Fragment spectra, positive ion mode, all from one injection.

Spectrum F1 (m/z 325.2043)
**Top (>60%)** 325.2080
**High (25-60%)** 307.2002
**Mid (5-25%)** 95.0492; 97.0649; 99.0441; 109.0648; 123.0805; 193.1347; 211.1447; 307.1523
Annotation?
Unassigned. Eluted at 2.2 min.

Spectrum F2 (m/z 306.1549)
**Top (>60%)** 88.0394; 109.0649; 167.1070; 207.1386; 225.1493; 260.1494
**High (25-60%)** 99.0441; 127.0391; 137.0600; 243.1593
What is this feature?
Tentative composition C13H24NO7+. Confidence 0.59. Eluted at 1.5 min.
Peak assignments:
m/z 260.1494 C12H22NO5+ (CH2O2 lost)
m/z 167.1070 C10H15O2+
m/z 137.0600 C8H9O2+
m/z 127.0391 C6H7O3+
m/z 109.0649 C7H9O+
m/z 99.0441 C5H7O2+
m/z 88.0394 C3H6NO2+

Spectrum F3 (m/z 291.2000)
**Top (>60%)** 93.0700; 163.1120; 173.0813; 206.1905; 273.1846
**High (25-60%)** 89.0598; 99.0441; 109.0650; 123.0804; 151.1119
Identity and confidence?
By mass alone: 89.0598 C4H9O2+. Eluted at 2.9 min.

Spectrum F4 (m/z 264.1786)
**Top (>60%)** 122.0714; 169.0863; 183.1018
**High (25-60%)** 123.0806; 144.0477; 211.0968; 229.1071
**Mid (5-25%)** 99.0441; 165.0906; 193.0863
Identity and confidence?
Tentative composition C12H26NO5+. Another ion of the same compound would help confirm this. Confidence 0.62. Eluted at 0.8 min.
Peak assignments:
m/z 183.1018 C10H15O3+ (C2H11NO2 lost)
m/z 169.0863 C9H13O3+ (C3H13NO2 lost)
m/z 165.0906 C10H13O2+ (C2H13NO3 lost)
m/z 99.0441 C5H7O2+

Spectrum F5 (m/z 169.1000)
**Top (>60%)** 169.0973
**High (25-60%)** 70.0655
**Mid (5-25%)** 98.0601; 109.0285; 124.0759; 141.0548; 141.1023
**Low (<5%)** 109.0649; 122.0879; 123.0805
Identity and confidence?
Unknown. Eluted at 0.5 min.

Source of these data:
Organism or sample type: Homo sapiens
Acquired on: Q Exactive
Study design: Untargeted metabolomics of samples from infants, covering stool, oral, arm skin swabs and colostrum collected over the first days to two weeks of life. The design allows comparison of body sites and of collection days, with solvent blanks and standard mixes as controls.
Time: day 9
Method: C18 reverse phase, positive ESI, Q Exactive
Extract: ethanol-water (9:1)
Material: oral cavity swab
MassIVE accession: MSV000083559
